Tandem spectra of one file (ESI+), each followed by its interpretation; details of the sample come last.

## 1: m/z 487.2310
[55.018,6] (C3H3O+)
[57.070,4] (C4H9+)
[69.033,8] (C4H5O+)
[69.070,100] (C5H9+)
[79.054,7] (C6H7+)
[81.070,6] (C6H9+)
[93.070,15] (C7H9+)
[95.049,6] (C6H7O+)
[95.085,5] (C7H11+)
[107.049,39] (C7H7O+)
[107.085,9] (C8H11+)
[111.080,4] (C7H11O+)
[121.065,19] (C8H9O+)
[121.101,20] (C9H13+)
[135.117,6] (C10H15+)
[145.101,7] (C11H13+)
[163.111,66] (C11H15O+)
[257.044,7] (C14H9O5+)
[275.090,4] (C15H15O5+)
[309.149,5] (C20H21O3+)
[324.061,7]
[333.148,4]
[351.158,5] (C22H23O4+)
[365.173,4] (C23H25O4+)
[393.168,7] (C24H25O5+ (C3H10O3 lost))
[411.179,6] (C24H27O6+ (C3H8O2 lost))
[455.207,7] (C26H31O7+ (CH4O lost))
[487.233,29] (C27H35O8+ precursor)
-> Ion formula probably C27H35O8+. tR 6.9 min.

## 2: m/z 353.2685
[55.054,25] (C4H7+)
[57.070,22] (C4H9+)
[67.054,43] (C5H7+)
[69.070,56] (C5H9+)
[71.085,35] (C5H11+)
[81.070,57] (C6H9+)
[83.085,36] (C6H11+)
[93.070,31] (C7H9+)
[95.085,86] (C7H11+)
[97.101,50] (C7H13+)
[99.080,19] (C6H11O+)
[107.085,27] (C8H11+)
[109.101,42] (C8H13+)
[121.101,30] (C9H13+)
[123.080,63] (C8H11O+)
[135.117,34] (C10H15+)
[140.070,21]
[141.066,30]
[153.127,60] (C10H17O+)
[165.127,48] (C11H17O+)
[169.158,23] (C11H21O+)
[183.138,50] (C11H19O2+)
[200.128,16]
[251.236,32] (C17H31O+)
[261.221,23] (C18H29O+ (C3H8O3 lost))
[264.159,22]
[279.231,45] (C18H31O2+ (C3H6O2 lost))
[353.268,100] (C21H37O4+ precursor)
-> A weak lead: MG 18:2;O, C21H38O5, [M+H-H2O]+. tR 6.6 min.

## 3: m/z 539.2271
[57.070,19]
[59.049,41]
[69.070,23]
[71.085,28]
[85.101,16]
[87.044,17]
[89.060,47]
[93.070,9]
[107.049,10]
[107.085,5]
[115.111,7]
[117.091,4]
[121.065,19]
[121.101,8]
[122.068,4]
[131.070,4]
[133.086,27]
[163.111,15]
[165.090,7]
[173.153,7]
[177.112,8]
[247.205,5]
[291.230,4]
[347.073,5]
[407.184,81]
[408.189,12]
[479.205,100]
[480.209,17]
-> Neutral losses: C2H4O2 to 479.205, C5H8O4 to 407.184. Ranked ion formulas (unconfirmed): C30H35O9+ (92% of fragment height). Assuming C30H35O9+: fragment formulas: 479.205 C28H31O7+, 407.184 C25H27O5+, 247.205 C17H27O+, 177.112 C8H17O4+, 173.153 C10H21O2+, 165.090 C10H13O2+, 163.111 C11H15O+, 133.086 C6H13O3+, 131.070 C6H11O3+, 121.101 C9H13+, 121.065 C8H9O+, 117.091 C6H13O2+, 115.111 C7H15O+, 107.085 C8H11+, 107.049 C7H7O+, 93.070 C7H9+, 89.060 C4H9O2+, 87.044 C4H7O2+, 85.101 C6H13+, 71.085 C5H11+, 69.070 C5H9+, 59.049 C3H7O+, 57.070 C4H9+. tR 6.9 min.

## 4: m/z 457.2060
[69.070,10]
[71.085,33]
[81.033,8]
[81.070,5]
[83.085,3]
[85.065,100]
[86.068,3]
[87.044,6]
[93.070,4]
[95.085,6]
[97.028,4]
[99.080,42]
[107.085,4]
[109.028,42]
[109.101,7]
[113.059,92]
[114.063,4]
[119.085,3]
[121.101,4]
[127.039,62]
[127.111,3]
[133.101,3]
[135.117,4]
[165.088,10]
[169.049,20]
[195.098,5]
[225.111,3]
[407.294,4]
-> Ranked ion formulas (unconfirmed): C22H33O10+ (91% of fragment height). Top candidate: [M+H]+ of C22H32O10. Assuming C22H33O10+: assigned ions: 169.049 C8H9O4+, 135.117 C10H15+, 127.039 C6H7O3+, 121.101 C9H13+, 113.059 C6H9O2+, 109.101 C8H13+, 109.028 C6H5O2+, 99.080 C6H11O+, 95.085 C7H11+, 87.044 C4H7O2+, 85.065 C5H9O+, 81.070 C6H9+, 81.033 C5H5O+, 71.085 C5H11+, 69.070 C5H9+. tR 7.9 min.

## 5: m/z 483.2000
[69.070,100] (C5H9+)
[93.070,21] (C7H9+)
[95.085,15] (C7H11+)
[107.049,42] (C7H7O+)
[107.085,11] (C8H11+)
[121.065,20] (C8H9O+)
[121.101,40] (C9H13+)
[163.111,48] (C11H15O+)
[216.077,17] (C13H12O3+•)
[217.081,15]
[257.044,17] (C14H9O5+)
[259.059,10] (C14H11O5+)
[261.074,16]
[275.091,15] (C15H15O5+)
[279.063,13]
[299.055,17] (C16H11O6+)
[303.085,9] (C16H15O6+)
[333.148,10] (C22H21O3+)
[361.142,22] (C23H21O4+)
[379.150,11]
[395.183,12]
[421.163,33] (C25H25O6+ (C2H6O2 lost))
[423.179,18] (C25H27O6+ (C2H4O2 lost))
[437.195,56] (C26H29O6+ (CH2O2 lost))
[438.197,31]
[451.174,49] (C26H27O7+ (CH4O lost))
[452.176,9]
[483.200,27] (C27H31O8+ precursor)
-> Ion formula probably C27H31O8+. tR 6.5 min.

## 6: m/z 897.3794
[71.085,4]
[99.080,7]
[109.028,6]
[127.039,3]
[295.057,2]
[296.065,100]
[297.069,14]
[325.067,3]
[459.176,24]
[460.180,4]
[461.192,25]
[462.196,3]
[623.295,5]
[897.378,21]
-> By mass alone: 109.028 C6H5O2+, 99.080 C6H11O+. tR 7.4 min.

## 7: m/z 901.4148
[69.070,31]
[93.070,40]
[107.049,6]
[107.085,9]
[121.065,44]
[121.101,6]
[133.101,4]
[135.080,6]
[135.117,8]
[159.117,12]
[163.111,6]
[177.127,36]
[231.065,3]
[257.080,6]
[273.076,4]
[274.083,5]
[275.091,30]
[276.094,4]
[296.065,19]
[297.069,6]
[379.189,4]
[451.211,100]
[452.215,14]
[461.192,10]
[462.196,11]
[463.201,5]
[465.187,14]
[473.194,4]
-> The ion at 451.211 would be the monomer if this is a proton-bound dimer. By mass alone: 163.111 C11H15O+, 159.117 C12H15+, 135.117 C10H15+, 135.080 C9H11O+, 121.101 C9H13+, 121.065 C8H9O+, 107.085 C8H11+, 107.049 C7H7O+, 93.070 C7H9+, 69.070 C5H9+. tR 6.6 min.

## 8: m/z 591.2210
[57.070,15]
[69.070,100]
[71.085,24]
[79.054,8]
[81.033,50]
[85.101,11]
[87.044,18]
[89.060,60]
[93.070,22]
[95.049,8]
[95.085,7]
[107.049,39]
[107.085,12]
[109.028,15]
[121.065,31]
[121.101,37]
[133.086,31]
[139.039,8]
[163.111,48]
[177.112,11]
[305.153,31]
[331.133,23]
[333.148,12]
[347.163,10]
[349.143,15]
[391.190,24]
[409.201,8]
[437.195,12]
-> Ranked ion formulas (unconfirmed): C33H35O10+ (100% of fragment height). Top candidate: [M+H]+ of C33H34O10. Assuming C33H35O10+: assigned ions: 437.195 C26H29O6+, 409.201 C25H29O5+, 391.190 C25H27O4+, 349.143 C22H21O4+, 347.163 C23H23O3+, 333.148 C22H21O3+, 331.133 C22H19O3+, 305.153 C21H21O2+, 177.112 C8H17O4+, 163.111 C11H15O+, 139.039 C7H7O3+, 133.086 C6H13O3+, 121.101 C9H13+, 121.065 C8H9O+, 109.028 C6H5O2+, 107.085 C8H11+, 107.049 C7H7O+, 95.085 C7H11+, 95.049 C6H7O+, 93.070 C7H9+, 89.060 C4H9O2+, 87.044 C4H7O2+, 85.101 C6H13+, 81.033 C5H5O+, 79.054 C6H7+, 71.085 C5H11+, 69.070 C5H9+, 57.070 C4H9+. tR 6.8 min.

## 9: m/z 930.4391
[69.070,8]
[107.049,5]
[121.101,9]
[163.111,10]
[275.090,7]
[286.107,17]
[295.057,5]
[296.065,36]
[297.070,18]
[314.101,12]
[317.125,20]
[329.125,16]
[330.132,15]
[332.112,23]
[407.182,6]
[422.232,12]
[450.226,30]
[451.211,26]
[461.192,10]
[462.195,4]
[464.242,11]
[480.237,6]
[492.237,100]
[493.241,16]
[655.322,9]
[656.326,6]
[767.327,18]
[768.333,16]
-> By mass alone: 163.111 C11H15O+, 121.101 C9H13+, 69.070 C5H9+. tR 7.4 min.

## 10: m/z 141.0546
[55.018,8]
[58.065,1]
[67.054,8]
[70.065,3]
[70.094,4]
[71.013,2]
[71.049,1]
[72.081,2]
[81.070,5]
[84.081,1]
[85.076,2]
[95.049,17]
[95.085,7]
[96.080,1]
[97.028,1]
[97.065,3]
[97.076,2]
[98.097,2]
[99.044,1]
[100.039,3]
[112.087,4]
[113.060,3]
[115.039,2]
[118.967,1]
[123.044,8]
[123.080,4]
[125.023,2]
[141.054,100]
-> Neutral losses: H2O to 123.044, CO2 to 97.065, CH2O2 to 95.049, C2H2O3 to 67.054. By mass alone: 125.023 C6H5O3+, 123.044 C7H7O2+, 115.039 C5H7O3+, 113.060 C6H9O2+, 100.039 C4H6NO2+, 99.044 C5H7O2+, 97.065 C6H9O+, 97.028 C5H5O2+, 95.049 C6H7O+, 81.070 C6H9+, 71.049 C4H7O+, 71.013 C3H3O2+, 67.054 C5H7+, 55.018 C3H3O+. tR 6.6 min.

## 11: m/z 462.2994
[69.070,4]
[95.085,3]
[107.049,3]
[163.111,3]
[213.114,30] (C14H15NO+•)
[214.120,3]
[249.039,4]
[250.043,4]
[296.065,5]
[297.069,7]
[298.074,2]
[376.226,100] (C25H30NO2+ (C5H10O lost))
[377.229,15]
[462.299,46] (C30H40NO3+ precursor)
-> Ion formula probably C30H40NO3+. tR 6.7 min.

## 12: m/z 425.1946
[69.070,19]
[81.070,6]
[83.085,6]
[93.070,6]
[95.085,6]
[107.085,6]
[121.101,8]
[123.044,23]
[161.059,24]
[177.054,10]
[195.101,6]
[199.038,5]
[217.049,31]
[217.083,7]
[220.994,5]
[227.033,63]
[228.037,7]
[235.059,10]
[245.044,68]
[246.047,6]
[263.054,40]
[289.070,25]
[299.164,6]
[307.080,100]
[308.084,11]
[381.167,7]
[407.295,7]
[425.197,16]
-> By mass alone: 123.044 C7H7O2+, 121.101 C9H13+, 107.085 C8H11+, 95.085 C7H11+, 93.070 C7H9+, 83.085 C6H11+, 81.070 C6H9+, 69.070 C5H9+. tR 7.2 min.

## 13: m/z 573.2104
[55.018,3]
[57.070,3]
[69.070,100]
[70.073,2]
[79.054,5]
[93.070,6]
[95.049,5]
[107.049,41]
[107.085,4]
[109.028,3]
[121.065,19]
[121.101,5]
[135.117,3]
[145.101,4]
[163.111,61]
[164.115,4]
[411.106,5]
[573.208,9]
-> Ranked ion formulas (unconfirmed): C33H33O9+ (92% of fragment height). Assuming C33H33O9+: peaks explained: 411.106 C22H19O8+, 163.111 C11H15O+, 145.101 C11H13+, 121.101 C9H13+, 121.065 C8H9O+, 107.049 C7H7O+, 95.049 C6H7O+, 93.070 C7H9+, 79.054 C6H7+, 69.070 C5H9+. tR 7.0 min.

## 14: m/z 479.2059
[67.054,3]
[69.070,13] (C5H9+)
[81.070,2]
[93.070,5] (C7H9+)
[95.085,2]
[107.049,7] (C7H7O+)
[107.085,4]
[109.101,3]
[119.085,21] (C9H11+)
[121.065,3]
[121.101,4] (C9H13+)
[135.080,3]
[163.111,3]
[191.106,3]
[192.110,3]
[227.070,2]
[305.117,3]
[347.075,8]
[349.142,3]
[363.195,3]
[375.163,2]
[407.184,100] (C25H27O5+ (C3H4O2 lost))
[408.188,16]
[417.169,3]
[479.205,89] (C28H31O7+ precursor)
-> [M+H-H2O]+ of C28H32O8; best candidate, uncertain: bisorbibutenolide, CC=CC=CC(=O)C1C(C2(C)OC(=O)C(C)=C2O)C2C(=C(O)C=CC=CC)C(=O)C1(C)C(=O)C2(C)O. This scan alone may not settle the call. tR 6.8 min.
Chance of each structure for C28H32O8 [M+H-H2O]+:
bisorbibutenolide, CC=CC=CC(=O)C1C(C2(C)OC(=O)C(C)=C2O)C2C(=C(O)C=CC=CC)C(=O)C1(C)C(=O)C2(C)O, p=0.60
none of these, p=0.40

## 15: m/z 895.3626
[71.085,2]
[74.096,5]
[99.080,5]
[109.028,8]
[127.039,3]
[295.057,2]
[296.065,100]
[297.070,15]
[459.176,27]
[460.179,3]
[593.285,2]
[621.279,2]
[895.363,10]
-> By mass alone: 109.028 C6H5O2+, 99.080 C6H11O+. tR 8.3 min.

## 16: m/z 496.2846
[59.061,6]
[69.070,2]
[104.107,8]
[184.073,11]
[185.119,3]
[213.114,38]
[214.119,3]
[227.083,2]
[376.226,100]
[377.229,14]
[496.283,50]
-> By mass alone: 104.107 C5H14NO+, 59.061 C2H7N2+. tR 6.5 min.

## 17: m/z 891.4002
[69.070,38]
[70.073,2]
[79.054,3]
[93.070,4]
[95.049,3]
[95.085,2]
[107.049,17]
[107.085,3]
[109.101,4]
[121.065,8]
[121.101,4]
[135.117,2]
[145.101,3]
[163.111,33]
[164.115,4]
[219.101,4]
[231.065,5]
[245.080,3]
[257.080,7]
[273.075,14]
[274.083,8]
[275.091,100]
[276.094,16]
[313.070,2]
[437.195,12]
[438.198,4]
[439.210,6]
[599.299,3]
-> By mass alone: 163.111 C11H15O+, 121.065 C8H9O+, 107.049 C7H7O+, 69.070 C5H9+. tR 7.3 min.

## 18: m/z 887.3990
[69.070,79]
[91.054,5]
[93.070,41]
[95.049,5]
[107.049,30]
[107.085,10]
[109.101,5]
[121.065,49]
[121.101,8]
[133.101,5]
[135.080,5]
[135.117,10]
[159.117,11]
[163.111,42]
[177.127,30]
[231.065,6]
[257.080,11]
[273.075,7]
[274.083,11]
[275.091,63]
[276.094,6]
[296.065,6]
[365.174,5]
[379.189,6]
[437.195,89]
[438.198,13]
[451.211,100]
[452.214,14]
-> By mass alone: 163.111 C11H15O+, 159.117 C12H15+, 135.117 C10H15+, 135.080 C9H11O+, 133.101 C10H13+, 121.101 C9H13+, 121.065 C8H9O+, 107.085 C8H11+, 107.049 C7H7O+, 93.070 C7H9+, 69.070 C5H9+. tR 6.6 min.

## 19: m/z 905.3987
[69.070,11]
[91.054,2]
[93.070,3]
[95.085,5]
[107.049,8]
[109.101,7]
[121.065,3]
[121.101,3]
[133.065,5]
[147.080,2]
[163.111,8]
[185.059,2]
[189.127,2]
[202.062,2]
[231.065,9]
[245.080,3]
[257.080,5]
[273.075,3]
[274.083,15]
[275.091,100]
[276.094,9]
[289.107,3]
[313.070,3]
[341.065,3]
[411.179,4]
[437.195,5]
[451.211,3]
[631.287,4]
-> By mass alone: 163.111 C11H15O+, 109.101 C8H13+, 107.049 C7H7O+, 69.070 C5H9+. tR 7.2 min.

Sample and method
Sample origin: Alternaria
Mass spectrometer: Q Exactive
Sample: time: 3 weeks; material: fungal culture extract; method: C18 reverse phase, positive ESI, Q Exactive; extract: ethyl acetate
Title: Chemical and Genetic Fungal Diversity
